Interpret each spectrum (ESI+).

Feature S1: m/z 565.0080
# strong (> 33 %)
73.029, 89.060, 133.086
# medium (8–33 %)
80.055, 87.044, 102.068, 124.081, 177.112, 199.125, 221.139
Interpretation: By mass alone: 89.060 C4H9O2+, 87.044 C4H7O2+, 73.029 C3H5O2+. Possible markers: 89.060 (polyethylene glycol unit). Formula: undetermined. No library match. The spectrum may be mixed. Retention time: 10.6 min. Collision energy 30.

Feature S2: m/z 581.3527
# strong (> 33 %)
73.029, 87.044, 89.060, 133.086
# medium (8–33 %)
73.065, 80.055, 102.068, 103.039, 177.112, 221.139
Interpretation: By mass alone: 103.039 C4H7O3+, 89.060 C4H9O2+, 87.044 C4H7O2+, 73.065 C4H9O+, 73.029 C3H5O2+. Possible markers: 89.060 (polyethylene glycol unit). Formula: undetermined. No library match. The spectrum may be mixed. Retention time: 10.7 min. Collision energy 30.

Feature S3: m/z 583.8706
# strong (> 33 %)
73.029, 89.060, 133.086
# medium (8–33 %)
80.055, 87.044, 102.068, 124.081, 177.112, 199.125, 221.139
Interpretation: Likely multiply charged ion. This ion alone may not settle the call. The spectrum may be mixed. Retention time: 10.6 min. Collision energy 30.

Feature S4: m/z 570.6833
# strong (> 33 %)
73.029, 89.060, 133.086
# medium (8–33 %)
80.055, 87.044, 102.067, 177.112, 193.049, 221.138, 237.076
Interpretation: By mass alone: 89.060 C4H9O2+, 87.044 C4H7O2+, 73.029 C3H5O2+. Possible markers: 89.060 (polyethylene glycol unit). Formula: undetermined. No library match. The spectrum may be mixed. Retention time: 10.6 min. Collision energy 30.

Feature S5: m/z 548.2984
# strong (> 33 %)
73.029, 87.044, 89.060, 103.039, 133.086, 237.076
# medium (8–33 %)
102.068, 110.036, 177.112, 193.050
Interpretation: Ranked ion formulas (unconfirmed): C26H47NO9P+ (score 0.68, explains 89%). If right, neutral C26H46NO9P, [M+H]+. If C26H47NO9P+: main product ions: 237.076 C12H13O5+, 193.050 C10H9O4+, 177.112 C8H17O4+, 103.039 C4H7O3+, 89.060 C4H9O2+, 87.044 C4H7O2+, 73.029 C3H5O2+. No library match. The spectrum may be mixed. Retention time: 10.6 min. Collision energy 30.

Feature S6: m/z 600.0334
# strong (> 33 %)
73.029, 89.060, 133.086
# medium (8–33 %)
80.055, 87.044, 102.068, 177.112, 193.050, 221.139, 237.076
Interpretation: By mass alone: 89.060 C4H9O2+, 87.044 C4H7O2+, 73.029 C3H5O2+. Possible markers: 89.060 (polyethylene glycol unit). Formula: undetermined. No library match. The spectrum may be mixed. Retention time: 10.7 min. Collision energy 30.

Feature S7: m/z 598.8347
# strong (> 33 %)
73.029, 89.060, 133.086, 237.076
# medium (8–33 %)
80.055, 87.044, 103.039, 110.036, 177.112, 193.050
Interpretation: By mass alone: 103.039 C4H7O3+, 89.060 C4H9O2+, 87.044 C4H7O2+, 73.029 C3H5O2+. Possible markers: 89.060 (polyethylene glycol unit). Formula: undetermined. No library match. The spectrum may be mixed. Retention time: 10.7 min. Collision energy 30.

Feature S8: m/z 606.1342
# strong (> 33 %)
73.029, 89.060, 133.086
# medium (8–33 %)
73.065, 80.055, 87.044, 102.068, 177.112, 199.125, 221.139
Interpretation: By mass alone: 89.060 C4H9O2+, 87.044 C4H7O2+, 73.065 C4H9O+, 73.029 C3H5O2+. Possible markers: 89.060 (polyethylene glycol unit). Formula: undetermined. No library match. The spectrum may be mixed. Retention time: 10.7 min. Collision energy 30.

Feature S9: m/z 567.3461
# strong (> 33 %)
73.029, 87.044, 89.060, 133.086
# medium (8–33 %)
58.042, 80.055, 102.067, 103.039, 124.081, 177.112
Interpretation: By mass alone: 103.039 C4H7O3+, 89.060 C4H9O2+, 87.044 C4H7O2+, 73.029 C3H5O2+. Possible markers: 89.060 (polyethylene glycol unit). Ranked ion formulas (unconfirmed): C31H52O7P+ (score 0.12, explains 85%). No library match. The spectrum may be mixed. Retention time: 10.7 min. Collision energy 30.

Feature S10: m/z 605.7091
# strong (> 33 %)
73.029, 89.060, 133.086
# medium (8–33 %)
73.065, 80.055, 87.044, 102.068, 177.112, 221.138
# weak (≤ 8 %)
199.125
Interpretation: Likely multiply charged ion. This ion alone may not settle the call. The spectrum may be mixed. Retention time: 10.7 min. Collision energy 30.

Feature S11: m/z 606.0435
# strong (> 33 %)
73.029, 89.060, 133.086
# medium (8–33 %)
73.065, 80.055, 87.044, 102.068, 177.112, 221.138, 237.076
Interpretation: By mass alone: 89.060 C4H9O2+, 87.044 C4H7O2+, 73.065 C4H9O+, 73.029 C3H5O2+. Possible markers: 89.060 (polyethylene glycol unit). Formula: undetermined. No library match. The spectrum may be mixed. Retention time: 10.7 min. Collision energy 30.

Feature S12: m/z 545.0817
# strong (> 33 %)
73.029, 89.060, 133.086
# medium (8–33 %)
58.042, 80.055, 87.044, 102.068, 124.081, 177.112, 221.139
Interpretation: By mass alone: 89.060 C4H9O2+, 87.044 C4H7O2+, 73.029 C3H5O2+. Possible markers: 89.060 (polyethylene glycol unit). Formula: undetermined. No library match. The spectrum may be mixed. Retention time: 10.6 min. Collision energy 30.

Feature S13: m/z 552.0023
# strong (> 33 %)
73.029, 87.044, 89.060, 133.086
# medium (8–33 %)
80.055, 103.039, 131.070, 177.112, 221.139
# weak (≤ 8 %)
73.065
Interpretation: By mass alone: 131.070 C6H11O3+, 103.039 C4H7O3+, 89.060 C4H9O2+, 87.044 C4H7O2+, 73.065 C4H9O+, 73.029 C3H5O2+. Possible markers: 89.060 (polyethylene glycol unit). Formula: undetermined. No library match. The spectrum may be mixed. Retention time: 10.6 min. Collision energy 30.

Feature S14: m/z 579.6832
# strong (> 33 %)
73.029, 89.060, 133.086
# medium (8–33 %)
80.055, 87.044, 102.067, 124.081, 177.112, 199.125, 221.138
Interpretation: By mass alone: 89.060 C4H9O2+, 87.044 C4H7O2+, 73.029 C3H5O2+. Possible markers: 89.060 (polyethylene glycol unit). Formula: undetermined. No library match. The spectrum may be mixed. Retention time: 10.7 min. Collision energy 30.

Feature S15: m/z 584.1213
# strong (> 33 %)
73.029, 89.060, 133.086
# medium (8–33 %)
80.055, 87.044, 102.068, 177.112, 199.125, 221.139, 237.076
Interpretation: By mass alone: 89.060 C4H9O2+, 87.044 C4H7O2+, 73.029 C3H5O2+. Possible markers: 89.060 (polyethylene glycol unit). Formula: undetermined. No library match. The spectrum may be mixed. Retention time: 10.6 min. Collision energy 30.

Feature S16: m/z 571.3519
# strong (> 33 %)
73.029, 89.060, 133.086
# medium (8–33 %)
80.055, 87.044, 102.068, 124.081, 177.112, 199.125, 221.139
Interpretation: By mass alone: 89.060 C4H9O2+, 87.044 C4H7O2+, 73.029 C3H5O2+. Possible markers: 89.060 (polyethylene glycol unit). Formula: undetermined. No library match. The spectrum may be mixed. Retention time: 10.7 min. Collision energy 30.

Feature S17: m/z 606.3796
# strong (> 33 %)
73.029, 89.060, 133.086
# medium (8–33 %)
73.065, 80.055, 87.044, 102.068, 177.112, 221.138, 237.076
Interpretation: By mass alone: 89.060 C4H9O2+, 87.044 C4H7O2+, 73.065 C4H9O+, 73.029 C3H5O2+. Possible markers: 89.060 (polyethylene glycol unit). Formula: undetermined. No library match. The spectrum may be mixed. Retention time: 10.7 min. Collision energy 30.

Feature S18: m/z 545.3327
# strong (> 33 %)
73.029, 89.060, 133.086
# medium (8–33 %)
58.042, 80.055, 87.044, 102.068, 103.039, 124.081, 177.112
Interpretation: Ranked ion formulas (unconfirmed): C28H49O10+ (score 0.52, explains 81%). If right, neutral C28H48O10, [M+H]+. If C28H49O10+: main product ions: 177.112 C8H17O4+, 103.039 C4H7O3+, 89.060 C4H9O2+, 87.044 C4H7O2+, 73.029 C3H5O2+. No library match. The spectrum may be mixed. Retention time: 10.6 min. Collision energy 30.

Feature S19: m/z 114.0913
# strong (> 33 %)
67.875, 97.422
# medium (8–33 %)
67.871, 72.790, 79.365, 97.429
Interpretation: Best ion formula, uncertain: C6H12NO+. A better scan would help confirm this. Much of the strong signal is not assigned to this ion. Retention time: 10.7 min. Collision energy 30.

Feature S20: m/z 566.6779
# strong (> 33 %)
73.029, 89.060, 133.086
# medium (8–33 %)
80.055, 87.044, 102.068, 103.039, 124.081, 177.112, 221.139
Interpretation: By mass alone: 103.039 C4H7O3+, 89.060 C4H9O2+, 87.044 C4H7O2+, 73.029 C3H5O2+. Possible markers: 89.060 (polyethylene glycol unit). Formula: undetermined. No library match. The spectrum may be mixed. Retention time: 10.7 min. Collision energy 30.

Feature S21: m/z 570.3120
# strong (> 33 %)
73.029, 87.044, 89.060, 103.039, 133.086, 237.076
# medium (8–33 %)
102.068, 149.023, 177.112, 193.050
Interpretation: The ion is C29H48NO8S+. A better scan would help confirm this. The spectrum may be mixed. Retention time: 10.7 min. Collision energy 30.
Annotated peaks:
  73.029 = C3H5O2+
  87.044 = C4H7O2+
  103.039 = C4H7O3+
  149.023 = C8H5O3+
  193.050 = C10H9O4+
  237.076 = C12H13O5+

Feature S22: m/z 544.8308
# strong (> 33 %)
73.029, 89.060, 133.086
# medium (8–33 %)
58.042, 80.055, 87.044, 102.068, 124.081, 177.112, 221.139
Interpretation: By mass alone: 89.060 C4H9O2+, 87.044 C4H7O2+, 73.029 C3H5O2+. Possible markers: 89.060 (polyethylene glycol unit). Formula: undetermined. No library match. The spectrum may be mixed. Retention time: 10.6 min. Collision energy 30.

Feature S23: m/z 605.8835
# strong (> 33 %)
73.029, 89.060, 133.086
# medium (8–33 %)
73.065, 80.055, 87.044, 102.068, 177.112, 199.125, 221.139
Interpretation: By mass alone: 89.060 C4H9O2+, 87.044 C4H7O2+, 73.065 C4H9O+, 73.029 C3H5O2+. Possible markers: 89.060 (polyethylene glycol unit). Formula: undetermined. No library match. The spectrum may be mixed. Retention time: 10.7 min. Collision energy 30.

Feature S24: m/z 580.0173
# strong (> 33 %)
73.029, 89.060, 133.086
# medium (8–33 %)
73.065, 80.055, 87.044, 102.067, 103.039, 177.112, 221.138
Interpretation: By mass alone: 103.039 C4H7O3+, 89.060 C4H9O2+, 87.044 C4H7O2+, 73.065 C4H9O+, 73.029 C3H5O2+. Possible markers: 89.060 (polyethylene glycol unit). Formula: undetermined. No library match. The spectrum may be mixed. Retention time: 10.7 min. Collision energy 30.

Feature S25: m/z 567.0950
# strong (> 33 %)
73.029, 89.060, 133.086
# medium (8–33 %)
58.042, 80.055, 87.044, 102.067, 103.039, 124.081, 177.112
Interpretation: By mass alone: 103.039 C4H7O3+, 89.060 C4H9O2+, 87.044 C4H7O2+, 73.029 C3H5O2+. Possible markers: 89.060 (polyethylene glycol unit). Ranked ion formulas (unconfirmed): C17H28O19P+ (score 0.26, explains 88%). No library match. The spectrum may be mixed. Retention time: 10.7 min. Collision energy 30.

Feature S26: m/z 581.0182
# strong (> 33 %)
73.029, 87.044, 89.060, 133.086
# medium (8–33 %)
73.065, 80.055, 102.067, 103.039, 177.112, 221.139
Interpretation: By mass alone: 103.039 C4H7O3+, 89.060 C4H9O2+, 87.044 C4H7O2+, 73.065 C4H9O+, 73.029 C3H5O2+. Possible markers: 89.060 (polyethylene glycol unit). Formula: undetermined. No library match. The spectrum may be mixed. Retention time: 10.7 min. Collision energy 30.

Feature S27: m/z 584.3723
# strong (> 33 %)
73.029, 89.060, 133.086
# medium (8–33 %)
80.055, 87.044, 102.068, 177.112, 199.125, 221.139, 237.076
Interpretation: By mass alone: 89.060 C4H9O2+, 87.044 C4H7O2+, 73.029 C3H5O2+. Possible markers: 89.060 (polyethylene glycol unit). Formula: undetermined. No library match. The spectrum may be mixed. Retention time: 10.6 min. Collision energy 30.

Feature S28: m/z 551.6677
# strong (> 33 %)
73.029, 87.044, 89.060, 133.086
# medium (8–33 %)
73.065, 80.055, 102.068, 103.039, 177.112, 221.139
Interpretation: By mass alone: 103.039 C4H7O3+, 89.060 C4H9O2+, 87.044 C4H7O2+, 73.065 C4H9O+, 73.029 C3H5O2+. Possible markers: 89.060 (polyethylene glycol unit). Formula: undetermined. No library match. The spectrum may be mixed. Retention time: 10.6 min. Collision energy 30.

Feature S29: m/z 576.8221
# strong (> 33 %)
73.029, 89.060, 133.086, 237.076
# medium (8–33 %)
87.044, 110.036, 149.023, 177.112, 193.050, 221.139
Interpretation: By mass alone: 89.060 C4H9O2+, 87.044 C4H7O2+, 73.029 C3H5O2+. Possible markers: 89.060 (polyethylene glycol unit). Formula: undetermined. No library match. The spectrum may be mixed. Retention time: 10.6 min. Collision energy 30.

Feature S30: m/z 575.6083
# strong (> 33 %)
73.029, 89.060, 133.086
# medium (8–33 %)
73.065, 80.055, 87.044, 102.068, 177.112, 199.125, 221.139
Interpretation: By mass alone: 89.060 C4H9O2+, 87.044 C4H7O2+, 73.065 C4H9O+, 73.029 C3H5O2+. Possible markers: 89.060 (polyethylene glycol unit). Formula: undetermined. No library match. The spectrum may be mixed. Retention time: 10.6 min. Collision energy 30.

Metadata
Instrument: Thermo Scientific Q Exactive Plus
